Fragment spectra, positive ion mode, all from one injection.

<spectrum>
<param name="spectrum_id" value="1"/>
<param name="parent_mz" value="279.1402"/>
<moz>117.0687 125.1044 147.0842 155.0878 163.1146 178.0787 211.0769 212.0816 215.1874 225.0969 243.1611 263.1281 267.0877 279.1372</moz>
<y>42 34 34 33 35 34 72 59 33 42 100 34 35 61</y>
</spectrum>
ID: Ion formula probably C19H19O2+. This scan alone may not settle the call. Much of the strong signal is not assigned to this ion. RT 165 s.

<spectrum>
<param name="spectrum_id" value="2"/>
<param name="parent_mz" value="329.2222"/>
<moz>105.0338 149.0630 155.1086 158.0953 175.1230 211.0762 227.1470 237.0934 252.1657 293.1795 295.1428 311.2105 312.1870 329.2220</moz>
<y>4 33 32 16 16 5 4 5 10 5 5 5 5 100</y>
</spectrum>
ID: Ion formula probably C15H29N4O4+. This scan alone may not settle the call. RT 166 s.

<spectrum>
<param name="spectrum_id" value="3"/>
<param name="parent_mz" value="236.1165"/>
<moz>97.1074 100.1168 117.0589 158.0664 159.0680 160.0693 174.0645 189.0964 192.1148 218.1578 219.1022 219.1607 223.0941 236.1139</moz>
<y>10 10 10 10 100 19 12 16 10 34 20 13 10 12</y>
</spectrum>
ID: Ion formula probably C9H18NO6+. This spectrum alone may not be enough to confirm it. RT 167 s.

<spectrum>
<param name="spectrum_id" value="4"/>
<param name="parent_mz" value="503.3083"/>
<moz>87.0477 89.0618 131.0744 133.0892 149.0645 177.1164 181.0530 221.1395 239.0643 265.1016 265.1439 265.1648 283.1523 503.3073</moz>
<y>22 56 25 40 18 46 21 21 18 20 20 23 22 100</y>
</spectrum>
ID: The ion is C22H47O12+. This scan alone may not settle the call. Much of the strong signal is not assigned to this ion. RT 167 s.

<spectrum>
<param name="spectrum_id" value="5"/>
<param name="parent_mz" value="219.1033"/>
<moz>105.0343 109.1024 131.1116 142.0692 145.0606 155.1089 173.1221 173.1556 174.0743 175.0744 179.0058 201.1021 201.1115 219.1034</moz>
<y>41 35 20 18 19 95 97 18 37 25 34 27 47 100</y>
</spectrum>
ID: The ion is C13H15O3+. This scan alone may not settle the call. Much of the strong signal is not assigned to this ion. RT 167 s.

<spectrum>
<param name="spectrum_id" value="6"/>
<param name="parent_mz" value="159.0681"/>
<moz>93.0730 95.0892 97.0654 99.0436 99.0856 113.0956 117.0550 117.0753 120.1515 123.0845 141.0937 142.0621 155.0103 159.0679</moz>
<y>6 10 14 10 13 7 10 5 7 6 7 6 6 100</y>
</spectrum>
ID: No annotation. RT 170 s.

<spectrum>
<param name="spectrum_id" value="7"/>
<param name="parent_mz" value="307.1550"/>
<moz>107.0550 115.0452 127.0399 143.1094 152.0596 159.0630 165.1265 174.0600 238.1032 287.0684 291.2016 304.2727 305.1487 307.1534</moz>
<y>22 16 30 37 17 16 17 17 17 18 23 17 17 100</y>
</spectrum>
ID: Ion formula probably C15H24NaO5+. This ion alone may not settle the call. Much of the strong signal is not assigned to this ion. RT 170 s.

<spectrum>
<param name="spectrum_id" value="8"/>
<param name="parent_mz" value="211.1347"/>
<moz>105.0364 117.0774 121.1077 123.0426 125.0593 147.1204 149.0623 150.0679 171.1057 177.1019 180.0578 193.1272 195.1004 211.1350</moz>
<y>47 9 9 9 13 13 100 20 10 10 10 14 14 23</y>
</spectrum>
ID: The ion is C12H19O3+. RT 171 s.

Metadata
Organism: Homo sapiens
Mass spectrometer: maXis
Preparation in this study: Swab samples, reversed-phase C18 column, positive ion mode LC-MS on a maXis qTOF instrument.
Material: skin swab, navel
Method: C18 column, positive mode, maXis
Data set: Surferbiome Morocco
Accession: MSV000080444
